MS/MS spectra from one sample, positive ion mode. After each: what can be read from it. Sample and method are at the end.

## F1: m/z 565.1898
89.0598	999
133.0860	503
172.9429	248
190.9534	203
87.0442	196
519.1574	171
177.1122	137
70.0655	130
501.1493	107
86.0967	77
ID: By mass alone: 89.0598 C4H9O2+, 87.0442 C4H7O2+, 86.0967 C5H12N+, 70.0655 C4H8N+. Commonly read as 89.0598 (polyethylene glycol unit), though other structures fit. No formula scored well. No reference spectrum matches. Retention time: 3.5 min.

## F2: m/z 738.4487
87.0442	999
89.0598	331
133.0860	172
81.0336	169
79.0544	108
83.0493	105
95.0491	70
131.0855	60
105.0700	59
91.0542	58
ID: C32H68NO17+; most likely C32H64O17 as [M+NH4]+. No structure assigned. This scan alone may not settle the call. Estimated probability 0.77. Retention time: 3.6 min.
Peak assignments: 79.0544 = C6H7+ | 81.0336 = C5H5O+ | 83.0493 = C5H7O+ | 87.0442 = C4H7O2+ | 89.0598 = C4H9O2+ | 91.0542 = C7H7+ | 95.0491 = C6H7O+ | 105.0700 = C8H9+ | 131.0855 = C10H11+
Possible structures for C32H64O17 [M+NH4]+ (probability): CC(=O)OCCOCCOCCOCCOCCOCCOCCOCCOCCOCCOCCOCCOCCOCCOCCO: 32% | something else: 68%

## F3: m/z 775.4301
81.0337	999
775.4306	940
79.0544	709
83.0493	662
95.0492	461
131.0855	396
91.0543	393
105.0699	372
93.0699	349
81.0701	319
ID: By mass alone: 131.0855 C10H11+, 105.0699 C8H9+, 95.0492 C6H7O+, 93.0699 C7H9+, 91.0543 C7H7+, 83.0493 C5H7O+, 81.0701 C6H9+, 81.0337 C5H5O+, 79.0544 C6H7+. Commonly read as 91.0543 (benzyl or tropylium), though other structures fit. No formula scored well. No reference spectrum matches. Retention time: 3.3 min.

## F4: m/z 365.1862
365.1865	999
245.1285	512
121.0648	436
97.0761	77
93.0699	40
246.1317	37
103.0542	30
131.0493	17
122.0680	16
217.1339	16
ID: Tentative formulas, best first: C22H25N2O3+ 0.69. Top candidate: [M+H]+ of C22H24N2O3. If C22H25N2O3+: main product ions: 245.1285 C14H17N2O2+, 121.0648 C8H9O+, 103.0542 C8H7+, 97.0761 C5H9N2+, 93.0699 C7H9+. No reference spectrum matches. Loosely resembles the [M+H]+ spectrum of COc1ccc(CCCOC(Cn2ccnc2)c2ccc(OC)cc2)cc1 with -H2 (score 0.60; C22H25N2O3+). Retention time: 3.5 min.

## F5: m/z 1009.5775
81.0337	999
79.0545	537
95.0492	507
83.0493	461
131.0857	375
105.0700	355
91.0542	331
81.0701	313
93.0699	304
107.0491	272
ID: Tentatively OCCOCCOCCOCCOCCOCCOCCOCCOCCOCCOCCOCCOCCOCCOCCOCCOCCOCCOCCOCCOCCOCCO (C44H90O23, [M+Na]+). Another ion of the same compound would help confirm this. Estimated probability 0.60. Retention time: 3.6 min.
Peak assignments: 79.0545 = C6H7+ | 81.0337 = C5H5O+ | 81.0701 = C6H9+ | 83.0493 = C5H7O+ | 91.0542 = C7H7+ | 93.0699 = C7H9+ | 95.0492 = C6H7O+ | 105.0700 = C8H9+ | 107.0491 = C7H7O+ | 131.0857 = C10H11+

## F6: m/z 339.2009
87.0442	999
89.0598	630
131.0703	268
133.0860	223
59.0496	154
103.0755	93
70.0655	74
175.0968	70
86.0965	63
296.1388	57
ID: C15H31O8+; most likely C15H30O8 as [M+H]+. No structure assigned. Estimated probability 0.90. Retention time: 3.3 min.
Peak assignments: 59.0496 = C3H7O+ | 87.0442 = C4H7O2+ | 89.0598 = C4H9O2+ | 103.0755 = C5H11O2+ | 131.0703 = C6H11O3+ | 175.0968 = C8H15O4+
Possible structures for C15H30O8 [M+H]+ (probability): COCCOCCOCCOCCOCCOCCC(=O)OC: 32% | something else: 68%

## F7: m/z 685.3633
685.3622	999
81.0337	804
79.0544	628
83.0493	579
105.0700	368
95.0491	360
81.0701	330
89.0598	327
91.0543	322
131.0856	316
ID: By mass alone: 131.0856 C10H11+, 105.0700 C8H9+, 95.0491 C6H7O+, 91.0543 C7H7+, 89.0598 C4H9O2+, 83.0493 C5H7O+, 81.0701 C6H9+, 81.0337 C5H5O+, 79.0544 C6H7+. Commonly read as 91.0543 (benzyl or tropylium), 89.0598 (polyethylene glycol unit), though other structures fit. No formula scored well. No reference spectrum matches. Retention time: 3.4 min.

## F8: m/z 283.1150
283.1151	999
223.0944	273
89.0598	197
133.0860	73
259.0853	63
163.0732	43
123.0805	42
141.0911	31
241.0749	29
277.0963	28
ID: C12H20NaO6+; most likely C12H20O6 as [M+Na]+. No structure assigned. Estimated probability 0.86. Retention time: 3.7 min.
Peak assignments: 89.0598 = C4H9O2+ | 123.0805 = C8H11O+ | 141.0911 = C8H13O2+ | 163.0732 = C8H12NaO2+ | 223.0944 = C10H16NaO4+ loss of C2H4O2 | 283.1151 = precursor

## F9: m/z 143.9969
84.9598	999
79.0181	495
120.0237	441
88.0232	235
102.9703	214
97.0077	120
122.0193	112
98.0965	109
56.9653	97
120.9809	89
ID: Likely inorganic or metal-containing ion. This scan alone may not settle the call. Estimated probability 0.78. Retention time: 3.7 min.

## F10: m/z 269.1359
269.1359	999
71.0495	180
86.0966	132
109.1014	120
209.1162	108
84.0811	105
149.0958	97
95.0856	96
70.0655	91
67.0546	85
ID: Neutral losses: C2H4O2 to 209.1162. By mass alone: 109.1014 C8H13+, 95.0856 C7H11+, 86.0966 C5H12N+, 84.0811 C5H10N+, 71.0495 C4H7O+, 70.0655 C4H8N+, 67.0546 C5H7+. Commonly read as 86.0966 (leucine or isoleucine immonium), 84.0811 (lysine or pipecolate immonium), 70.0655 (proline immonium), though other structures fit. No formula scored well. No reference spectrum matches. Retention time: 3.7 min.

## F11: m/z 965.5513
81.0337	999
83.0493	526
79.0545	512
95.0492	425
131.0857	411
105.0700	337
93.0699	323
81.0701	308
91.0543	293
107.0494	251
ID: C44H85O22+; most likely C22H42O11 as [2M+H]+. No structure assigned. Another ion of the same compound would help confirm this. Estimated probability 0.76. Retention time: 3.5 min.
Peak assignments: 79.0545 = C6H7+ | 81.0337 = C5H5O+ | 81.0701 = C6H9+ | 83.0493 = C5H7O+ | 91.0543 = C7H7+ | 93.0699 = C7H9+ | 95.0492 = C6H7O+ | 105.0700 = C8H9+ | 107.0494 = C7H7O+ | 131.0857 = C10H11+

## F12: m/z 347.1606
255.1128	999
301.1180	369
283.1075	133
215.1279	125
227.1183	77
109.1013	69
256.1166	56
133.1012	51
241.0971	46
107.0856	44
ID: C18H23N2O5+; most likely C18H22N2O5 as [M+H]+. No structure assigned. Estimated probability 0.82. Retention time: 3.7 min.
Peak assignments: 107.0856 = C8H11+ | 109.1013 = C8H13+ | 215.1279 = C11H19O4+ | 227.1183 = C14H15N2O+ | 241.0971 = C14H13N2O2+ | 255.1128 = C15H15N2O2+ loss of C3H8O3 | 283.1075 = C16H15N2O3+ loss of C2H8O2 | 301.1180 = C16H17N2O4+ loss of C2H6O

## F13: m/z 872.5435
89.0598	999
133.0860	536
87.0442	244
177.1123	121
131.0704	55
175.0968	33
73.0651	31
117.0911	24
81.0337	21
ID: Likely OCCOCCOCCOCCOCCOCCOCCOCCOCCOCCOCCOCCOCCOCCOCCOCCOCCOCCOCCO (C38H78O20, [M+NH4]+). Likely class: Organooxygen compounds. Estimated probability 0.73. Retention time: 3.4 min.
Peak assignments: 87.0442 = C4H7O2+ | 89.0598 = C4H9O2+ (piece *CCOCCO) | 131.0704 = C6H11O3+ | 177.1123 = C8H17O4+ (piece *CCOCCOCCOCCO)
Possible structures for C38H78O20 [M+NH4]+ (probability): OCCOCCOCCOCCOCCOCCOCCOCCOCCOCCOCCOCCOCCOCCOCCOCCOCCOCCOCCO: 73% | something else: 27%

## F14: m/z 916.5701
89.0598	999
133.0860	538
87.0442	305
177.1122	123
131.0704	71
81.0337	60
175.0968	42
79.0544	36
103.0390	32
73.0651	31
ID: Likely OCCOCCOCCOCCOCCOCCOCCOCCOCCOCCOCCOCCOCCOCCOCCOCCOCCOCCOCCOCCO (C40H82O21, [M+NH4]+). This scan alone may not settle the call. Estimated probability 0.70. Retention time: 3.5 min.
Peak assignments: 81.0337 = C5H5O+ | 87.0442 = C4H7O2+ | 89.0598 = C4H9O2+ (piece *CCOCCO) | 131.0704 = C6H11O3+ | 175.0968 = C8H15O4+ | 177.1122 = C8H17O4+ (piece *CCOCCOCCOCCO)
Possible structures for C40H82O21 [M+NH4]+ (probability): OCCOCCOCCOCCOCCOCCOCCOCCOCCOCCOCCOCCOCCOCCOCCOCCOCCOCCOCCOCCO: 70% | something else: 30%

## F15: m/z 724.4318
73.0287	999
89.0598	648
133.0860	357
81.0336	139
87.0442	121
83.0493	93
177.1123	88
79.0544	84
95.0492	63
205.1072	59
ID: C31H66NO17+; most likely C31H62O17 as [M+NH4]+. No structure assigned. This scan alone may not settle the call. Estimated probability 0.77. Retention time: 3.5 min.
Peak assignments: 73.0287 = C3H5O2+ | 79.0544 = C6H7+ | 81.0336 = C5H5O+ | 83.0493 = C5H7O+ | 87.0442 = C4H7O2+ | 89.0598 = C4H9O2+ | 95.0492 = C6H7O+ | 177.1123 = C8H17O4+ | 205.1072 = C9H17O5+
Possible structures for C31H62O17 [M+NH4]+ (probability): O=C(O)CCOCCOCCOCCOCCOCCOCCOCCOCCOCCOCCOCCOCCOCCOCCO: 11% | O=COCCOCCOCCOCCOCCOCCOCCOCCOCCOCCOCCOCCOCCOCCOCCO (in silico): 7% | COC(=O)COCCOCCOCCOCCOCCOCCOCCOCCOCCOCCOCCOCCOCCOCCO: 6% | something else: 76%

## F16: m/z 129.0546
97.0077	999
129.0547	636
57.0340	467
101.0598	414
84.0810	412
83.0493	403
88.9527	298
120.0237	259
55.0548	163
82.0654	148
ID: Neutral losses: CO to 101.0598, CH2O2 to 83.0493, C2H2O3 to 55.0548. By mass alone: 101.0598 C5H9O2+, 83.0493 C5H7O+, 57.0340 C3H5O+, 55.0548 C4H7+. No formula scored well. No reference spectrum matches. Retention time: 3.4 min.

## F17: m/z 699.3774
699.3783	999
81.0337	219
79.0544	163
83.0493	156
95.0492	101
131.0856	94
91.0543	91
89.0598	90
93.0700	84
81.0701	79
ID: C30H60NaO16+; most likely C30H60O16 as [M+Na]+. No structure assigned. Another ion of the same compound would help confirm this. Estimated probability 0.80. Retention time: 3.5 min.
Peak assignments: 79.0544 = C6H7+ | 81.0337 = C5H5O+ | 81.0701 = C6H9+ | 83.0493 = C5H7O+ | 89.0598 = C4H9O2+ | 91.0543 = C7H7+ | 93.0700 = C7H9+ | 95.0492 = C6H7O+ | 131.0856 = C10H11+ | 699.3783 = precursor

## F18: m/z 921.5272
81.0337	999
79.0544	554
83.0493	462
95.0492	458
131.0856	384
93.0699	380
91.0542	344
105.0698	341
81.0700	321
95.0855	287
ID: Tentatively OCCOCCOCCOCCOCCOCCOCCOCCOCCOCCOCCOCCOCCOCCOCCOCCOCCOCCOCCOCCO (C40H82O21, [M+Na]+). This scan alone may not settle the call. Estimated probability 0.60. Retention time: 3.5 min.
Peak assignments: 79.0544 = C6H7+ | 81.0337 = C5H5O+ | 81.0700 = C6H9+ | 83.0493 = C5H7O+ | 91.0542 = C7H7+ | 93.0699 = C7H9+ | 95.0492 = C6H7O+ | 95.0855 = C7H11+ | 105.0698 = C8H9+ | 131.0856 = C10H11+
Possible structures for C40H82O21 [M+Na]+ (probability): OCCOCCOCCOCCOCCOCCOCCOCCOCCOCCOCCOCCOCCOCCOCCOCCOCCOCCOCCOCCO: 60% | something else: 40%

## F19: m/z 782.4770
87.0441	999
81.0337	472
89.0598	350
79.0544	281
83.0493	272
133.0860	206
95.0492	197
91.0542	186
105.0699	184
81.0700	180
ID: By mass alone: 105.0699 C8H9+, 95.0492 C6H7O+, 91.0542 C7H7+, 89.0598 C4H9O2+, 87.0441 C4H7O2+, 83.0493 C5H7O+, 81.0700 C6H9+, 81.0337 C5H5O+, 79.0544 C6H7+. Commonly read as 91.0542 (benzyl or tropylium), 89.0598 (polyethylene glycol unit), though other structures fit. No formula scored well. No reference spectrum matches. Retention time: 3.6 min.

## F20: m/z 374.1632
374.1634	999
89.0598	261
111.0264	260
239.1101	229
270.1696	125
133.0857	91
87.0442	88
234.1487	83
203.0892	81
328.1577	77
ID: Neutral losses: CH2O2 to 328.1577. Tentative formulas, best first: C17H28NO6S+ 0.87. If C17H28NO6S+: fragments: 328.1577 C16H26NO4S+, 270.1696 C14H24NO4+, 239.1101 C13H19O2S+, 234.1487 C14H20NO2+, 203.0892 C13H15S+, 111.0264 C6H7S+, 89.0598 C4H9O2+, 87.0442 C4H7O2+. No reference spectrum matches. Retention time: 3.5 min.

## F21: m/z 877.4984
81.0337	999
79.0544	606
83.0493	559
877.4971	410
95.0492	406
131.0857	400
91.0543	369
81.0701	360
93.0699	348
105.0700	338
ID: C40H77O20+; most likely C20H38O10 as [2M+H]+. No structure assigned. Another ion of the same compound would help confirm this. Estimated probability 0.75. Retention time: 3.4 min.
Peak assignments: 79.0544 = C6H7+ | 81.0337 = C5H5O+ | 81.0701 = C6H9+ | 83.0493 = C5H7O+ | 91.0543 = C7H7+ | 93.0699 = C7H9+ | 95.0492 = C6H7O+ | 105.0700 = C8H9+ | 131.0857 = C10H11+ | 877.4971 = precursor

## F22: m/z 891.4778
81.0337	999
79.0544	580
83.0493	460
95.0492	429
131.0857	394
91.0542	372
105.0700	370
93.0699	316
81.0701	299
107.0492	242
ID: By mass alone: 131.0857 C10H11+, 107.0492 C7H7O+, 105.0700 C8H9+, 95.0492 C6H7O+, 93.0699 C7H9+, 91.0542 C7H7+, 83.0493 C5H7O+, 81.0701 C6H9+, 81.0337 C5H5O+, 79.0544 C6H7+. Commonly read as 91.0542 (benzyl or tropylium), though other structures fit. No formula scored well. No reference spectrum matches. Retention time: 3.5 min.

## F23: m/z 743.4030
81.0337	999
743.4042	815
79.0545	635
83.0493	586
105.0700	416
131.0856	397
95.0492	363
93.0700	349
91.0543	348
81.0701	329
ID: C32H64NaO17+; most likely C32H64O17 as [M+Na]+. No structure assigned. Another ion of the same compound would help confirm this. Estimated probability 0.83. Retention time: 3.6 min.
Peak assignments: 79.0545 = C6H7+ | 81.0337 = C5H5O+ | 81.0701 = C6H9+ | 83.0493 = C5H7O+ | 91.0543 = C7H7+ | 93.0700 = C7H9+ | 95.0492 = C6H7O+ | 105.0700 = C8H9+ | 131.0856 = C10H11+ | 743.4042 = precursor

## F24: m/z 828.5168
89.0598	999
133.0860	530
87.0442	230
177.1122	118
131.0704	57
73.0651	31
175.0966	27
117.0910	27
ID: Likely OCCOCCOCCOCCOCCOCCOCCOCCOCCOCCOCCOCCOCCOCCOCCOCCOCCOCCO (C36H74O19, [M+NH4]+). Likely class: Organooxygen compounds. Estimated probability 0.70. Retention time: 3.4 min.
Peak assignments: 87.0442 = C4H7O2+ | 89.0598 = C4H9O2+ (piece *CCOCCO) | 131.0704 = C6H11O3+ | 177.1122 = C8H17O4+ (piece *CCOCCOCCOCCO)
Possible structures for C36H74O19 [M+NH4]+ (probability): OCCOCCOCCOCCOCCOCCOCCOCCOCCOCCOCCOCCOCCOCCOCCOCCOCCOCCO: 70% | something else: 30%

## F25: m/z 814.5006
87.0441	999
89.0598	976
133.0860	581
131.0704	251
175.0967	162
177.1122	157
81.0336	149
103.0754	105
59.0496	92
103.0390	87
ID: C35H76NO19+; most likely C35H72O19 as [M+NH4]+. No structure assigned. This scan alone may not settle the call. Estimated probability 0.84. Retention time: 3.4 min.
Peak assignments: 59.0496 = C3H7O+ | 81.0336 = C5H5O+ | 87.0441 = C4H7O2+ | 89.0598 = C4H9O2+ | 103.0390 = C4H7O3+ | 103.0754 = C5H11O2+ | 131.0704 = C6H11O3+ | 175.0967 = C8H15O4+ | 177.1122 = C8H17O4+
Possible structures for C35H72O19 [M+NH4]+ (probability): OCCOCCOCCOCCOCCOCCOCCOCCOCCOCCOCCOCCOCCOCCOCCOCCOCC(O)CO (in silico): 6% | OCCOCCOCCOCCOCC(COCCOCCOCCO)(COCCOCCOCCOCCO)COCCOCCOCCOCCO: 4% | something else: 90%

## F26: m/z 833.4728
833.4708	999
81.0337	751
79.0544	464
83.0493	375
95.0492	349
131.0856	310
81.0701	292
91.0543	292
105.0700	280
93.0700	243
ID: Tentatively OCCOCCOCCOCCOCCOCCOCCOCCOCCOCCOCCOCCOCCOCCOCCOCCOCCOCCO (C36H74O19, [M+Na]+). Likely class: Organooxygen compounds. Another ion of the same compound would help confirm this. Estimated probability 0.61. Retention time: 3.4 min.
Peak assignments: 79.0544 = C6H7+ | 81.0337 = C5H5O+ | 81.0701 = C6H9+ | 83.0493 = C5H7O+ | 91.0543 = C7H7+ | 93.0700 = C7H9+ | 95.0492 = C6H7O+ | 105.0700 = C8H9+ | 131.0856 = C10H11+ | 833.4708 = precursor

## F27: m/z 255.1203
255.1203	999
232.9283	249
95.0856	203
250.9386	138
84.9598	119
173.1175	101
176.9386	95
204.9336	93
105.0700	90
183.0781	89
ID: By mass alone: 173.1175 C9H17O3+, 105.0700 C8H9+, 95.0856 C7H11+. No formula scored well. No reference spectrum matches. Retention time: 3.4 min.

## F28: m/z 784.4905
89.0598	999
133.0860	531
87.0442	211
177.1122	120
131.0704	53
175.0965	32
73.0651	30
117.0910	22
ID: Likely HO-PEG17-OH, OCCOCCOCCOCCOCCOCCOCCOCCOCCOCCOCCOCCOCCOCCOCCOCCOCCO (C34H70O18, [M+NH4]+). Likely class: Organooxygen compounds. Estimated probability 0.87. Retention time: 3.3 min.
Peak assignments: 87.0442 = C4H7O2+ | 89.0598 = C4H9O2+ (piece *CCOCCO) | 131.0704 = C6H11O3+ | 177.1122 = C8H17O4+ (piece *CCOCCOCCOCCO)
Possible structures for C34H70O18 [M+NH4]+ (probability): HO-PEG17-OH, OCCOCCOCCOCCOCCOCCOCCOCCOCCOCCOCCOCCOCCOCCOCCOCCOCCO: 87% | something else: 13%

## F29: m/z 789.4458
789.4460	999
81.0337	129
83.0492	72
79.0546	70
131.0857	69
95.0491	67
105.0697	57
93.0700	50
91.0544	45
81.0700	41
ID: Likely HO-PEG17-OH, OCCOCCOCCOCCOCCOCCOCCOCCOCCOCCOCCOCCOCCOCCOCCOCCOCCO (C34H70O18, [M+Na]+). Likely class: Organooxygen compounds. Another ion of the same compound would help confirm this. Estimated probability 0.74. Retention time: 3.3 min.
Peak assignments: 79.0546 = C6H7+ | 81.0337 = C5H5O+ | 81.0700 = C6H9+ | 83.0492 = C5H7O+ | 91.0544 = C7H7+ | 93.0700 = C7H9+ | 95.0491 = C6H7O+ | 105.0697 = C8H9+ | 131.0857 = C10H11+ | 789.4460 = precursor

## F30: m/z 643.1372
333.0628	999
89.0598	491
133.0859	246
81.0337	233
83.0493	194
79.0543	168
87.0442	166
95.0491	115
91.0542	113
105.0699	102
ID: Tentatively Sulfadimethoxine, COc1cc(NS(=O)(=O)c2ccc(N)cc2)nc(OC)n1 (C12H14N4O4S, [2M+Na]+). Another ion of the same compound would help confirm this. Estimated probability 0.61. Retention time: 3.6 min.
Peak assignments: 79.0543 = C6H7+ | 81.0337 = C5H5O+ | 83.0493 = C5H7O+ | 87.0442 = C4H7O2+ | 89.0598 = C4H9O2+ | 91.0542 = C7H7+ | 95.0491 = C6H7O+ | 105.0699 = C8H9+

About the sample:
Organism or sample type: Homo sapiens
Mass spectrometer: Q Exactive
Study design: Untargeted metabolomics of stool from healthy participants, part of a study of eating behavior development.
Method: C18 RP-UHPLC, Q Exactive, positive mode
Clinical group: healthy
Extract: ethanol-water (9:1)
Material: stool
Data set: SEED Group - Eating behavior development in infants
Keywords: Metabolomics
